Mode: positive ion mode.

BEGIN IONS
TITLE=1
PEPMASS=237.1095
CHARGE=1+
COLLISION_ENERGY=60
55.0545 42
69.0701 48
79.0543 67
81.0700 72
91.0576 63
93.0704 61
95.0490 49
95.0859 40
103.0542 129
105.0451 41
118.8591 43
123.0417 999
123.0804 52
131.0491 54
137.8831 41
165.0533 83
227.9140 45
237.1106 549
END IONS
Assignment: Main product ions: 165.0533 C7H10NaO3+, 123.0417 C5H8NaO2+, 103.0542 C8H7+, 81.0700 C6H9+. C11H18NaO4+; most likely C11H18O4 as [M+Na]+. No structure assigned. Retention 5.5 min.

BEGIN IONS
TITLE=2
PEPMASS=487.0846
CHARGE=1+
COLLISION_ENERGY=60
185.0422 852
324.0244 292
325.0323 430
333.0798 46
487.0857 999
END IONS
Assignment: Losses from the precursor: C6H10O5 to 325.0323. Main product ions: 325.0323 C15H10NaO7+, 185.0422 C6H10NaO5+. Tentatively Hyperoside, O=c1c(OC2OC(CO)C(O)C(O)C2O)c(-c2ccc(O)c(O)c2)oc2cc(O)cc(O)c12 or a related isomer (C21H20O12, [M+Na]+). Likely class: Flavonoids. Retention 5.5 min.
Candidates for C21H20O12 [M+Na]+, with the chance of each: Hyperoside, O=c1c(OC2OC(CO)C(O)C(O)C2O)c(-c2ccc(O)c(O)c2)oc2cc(O)cc(O)c12, p=0.65; Isoquercitroside, O=c1c(OC2OC(C(O)CO)C(O)C2O)c(-c2ccc(O)c(O)c2)oc2cc(O)cc(O)c12, p=0.08; not listed, p=0.27

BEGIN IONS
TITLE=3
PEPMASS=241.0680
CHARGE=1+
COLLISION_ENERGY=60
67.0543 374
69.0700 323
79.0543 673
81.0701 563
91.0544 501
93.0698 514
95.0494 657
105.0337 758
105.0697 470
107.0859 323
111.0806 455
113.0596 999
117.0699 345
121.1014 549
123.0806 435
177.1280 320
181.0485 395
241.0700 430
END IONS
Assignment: Tentatively triacetin, CC(=O)OCC(COC(C)=O)OC(C)=O or a related isomer (C9H14O6, [M+Na]+). A better scan would help confirm this. Retention 5.6 min.
Candidates for C9H14O6 [M+Na]+, with the chance of each: triacetin, CC(=O)OCC(COC(C)=O)OC(C)=O, p=0.25; not listed, p=0.75

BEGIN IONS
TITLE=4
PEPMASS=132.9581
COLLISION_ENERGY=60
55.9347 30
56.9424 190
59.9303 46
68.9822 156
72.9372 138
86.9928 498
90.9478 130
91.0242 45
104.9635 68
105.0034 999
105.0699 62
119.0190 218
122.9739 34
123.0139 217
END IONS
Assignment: Formula: undetermined. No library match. The spectrum may be mixed. Retention 5.6 min.

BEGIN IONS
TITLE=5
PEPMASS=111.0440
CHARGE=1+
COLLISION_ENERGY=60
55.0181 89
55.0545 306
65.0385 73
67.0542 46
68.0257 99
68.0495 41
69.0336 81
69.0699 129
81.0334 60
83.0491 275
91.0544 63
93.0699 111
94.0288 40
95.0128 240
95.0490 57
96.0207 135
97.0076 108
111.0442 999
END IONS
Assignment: Losses from the precursor: CO to 83.0491, CH2O to 81.0334, C2H2O to 69.0336, CH2O2 to 65.0385. Assigned ions: 95.0128 C5H3O2+, 83.0491 C5H7O+, 69.0336 C4H5O+, 65.0385 C5H5+, 55.0545 C4H7+, 55.0181 C3H3O+. C6H7O2+; most likely C6H6O2 as [M+H]+. No structure assigned. Retention 5.6 min.
Candidates for C6H6O2 [M+H]+, with the chance of each: 2-Acetylfuran, CC(=O)c1ccco1, p=0.06; Hydroquinone, Oc1ccc(O)cc1, p=0.06; Resorcinol, Oc1cccc(O)c1, p=0.06; Catechol, Oc1ccccc1O, p=0.04; not listed, p=0.78

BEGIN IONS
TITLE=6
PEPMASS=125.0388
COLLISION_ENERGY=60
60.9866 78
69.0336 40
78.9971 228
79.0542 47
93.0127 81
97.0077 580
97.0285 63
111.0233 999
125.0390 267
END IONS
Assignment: Reads as aluminium adduct ion (AlC2H10O4+). Retention 5.5 min.

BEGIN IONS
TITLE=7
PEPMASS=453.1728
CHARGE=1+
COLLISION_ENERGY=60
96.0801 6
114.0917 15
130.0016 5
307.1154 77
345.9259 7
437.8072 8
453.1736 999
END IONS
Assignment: Losses from the precursor: C6H10O4 to 307.1154. Tentative composition C20H30NaO10+. A better scan would help confirm this. Retention 5.5 min.

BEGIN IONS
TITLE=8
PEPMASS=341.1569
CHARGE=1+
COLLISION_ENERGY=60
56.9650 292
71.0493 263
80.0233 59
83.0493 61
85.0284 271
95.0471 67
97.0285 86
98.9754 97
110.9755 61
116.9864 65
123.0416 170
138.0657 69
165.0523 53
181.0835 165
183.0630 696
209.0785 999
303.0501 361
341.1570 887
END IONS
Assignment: Fragments: 209.0785 C9H14NaO4+, 183.0630 C7H12NaO4+, 181.0835 C8H14NaO3+, 123.0416 C5H8NaO2+, 85.0284 C4H5O2+, 71.0493 C4H7O+. C15H26NaO7+; most likely C15H26O7 as [M+Na]+. No structure assigned. Retention 5.6 min.

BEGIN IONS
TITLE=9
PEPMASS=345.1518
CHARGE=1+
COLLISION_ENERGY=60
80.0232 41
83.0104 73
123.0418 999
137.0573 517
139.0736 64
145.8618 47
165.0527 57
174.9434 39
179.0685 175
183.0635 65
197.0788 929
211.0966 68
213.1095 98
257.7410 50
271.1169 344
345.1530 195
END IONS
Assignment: Peaks explained: 197.0788 C8H14NaO4+, 137.0573 C6H10NaO2+, 123.0418 C5H8NaO2+. C14H26NaO8+; most likely C14H26O8 as [M+Na]+. No structure assigned. Retention 5.6 min.

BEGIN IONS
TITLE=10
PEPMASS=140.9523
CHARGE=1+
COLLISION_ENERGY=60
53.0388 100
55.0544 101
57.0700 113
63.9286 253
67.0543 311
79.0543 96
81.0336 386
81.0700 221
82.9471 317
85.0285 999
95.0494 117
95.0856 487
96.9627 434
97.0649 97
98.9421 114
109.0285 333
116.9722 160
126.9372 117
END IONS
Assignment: Losses from the precursor: C2H2O to 98.9421, CO2 to 96.9627. Formula: undetermined. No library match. Retention 5.5 min.

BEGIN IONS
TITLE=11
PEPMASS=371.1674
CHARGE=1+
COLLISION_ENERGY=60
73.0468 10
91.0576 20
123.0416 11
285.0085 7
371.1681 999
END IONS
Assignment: The ion is C16H28NaO8+. A better scan would help confirm this. Retention 5.6 min.

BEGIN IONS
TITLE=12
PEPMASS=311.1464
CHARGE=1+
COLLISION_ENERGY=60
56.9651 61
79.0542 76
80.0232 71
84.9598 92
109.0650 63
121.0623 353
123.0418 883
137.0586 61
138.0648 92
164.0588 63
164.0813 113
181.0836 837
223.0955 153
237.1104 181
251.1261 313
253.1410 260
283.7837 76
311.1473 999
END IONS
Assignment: Losses from the precursor: C2H4O2 to 251.1261. Tentative composition C14H24NaO6+. Another ion of the same compound would help confirm this. Retention 5.4 min.

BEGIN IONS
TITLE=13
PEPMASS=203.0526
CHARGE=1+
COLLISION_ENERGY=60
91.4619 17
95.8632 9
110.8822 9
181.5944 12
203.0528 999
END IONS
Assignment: The ion is C6H12NaO6+. A better scan would help confirm this. Retention 5.5 min.

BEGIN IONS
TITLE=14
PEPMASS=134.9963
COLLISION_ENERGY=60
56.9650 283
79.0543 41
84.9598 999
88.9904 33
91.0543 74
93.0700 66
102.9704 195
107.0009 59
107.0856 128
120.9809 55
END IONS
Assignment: Reads as calcium adduct ion (CaC2H7O4+). The spectrum may be mixed. Retention 5.5 min.

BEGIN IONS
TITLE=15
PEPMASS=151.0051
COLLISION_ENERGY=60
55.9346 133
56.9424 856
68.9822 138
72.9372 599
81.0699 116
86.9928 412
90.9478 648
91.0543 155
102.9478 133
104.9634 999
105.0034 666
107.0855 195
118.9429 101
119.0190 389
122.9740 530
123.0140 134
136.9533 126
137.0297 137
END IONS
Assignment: Reads as inorganic or metal-containing ion. The spectrum may be mixed. Retention 5.4 min.

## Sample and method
Organism: Cormus domestica
Instrument: Thermo Q Exactive Orbitrap
Study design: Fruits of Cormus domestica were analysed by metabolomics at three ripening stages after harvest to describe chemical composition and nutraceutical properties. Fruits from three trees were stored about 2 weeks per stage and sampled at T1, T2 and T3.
Material: fruit
Extract: ethanol:water 4:1
Time: T1 (harvest ripening stage 1)
Method: positive mode, data-dependent top5 MS2
Run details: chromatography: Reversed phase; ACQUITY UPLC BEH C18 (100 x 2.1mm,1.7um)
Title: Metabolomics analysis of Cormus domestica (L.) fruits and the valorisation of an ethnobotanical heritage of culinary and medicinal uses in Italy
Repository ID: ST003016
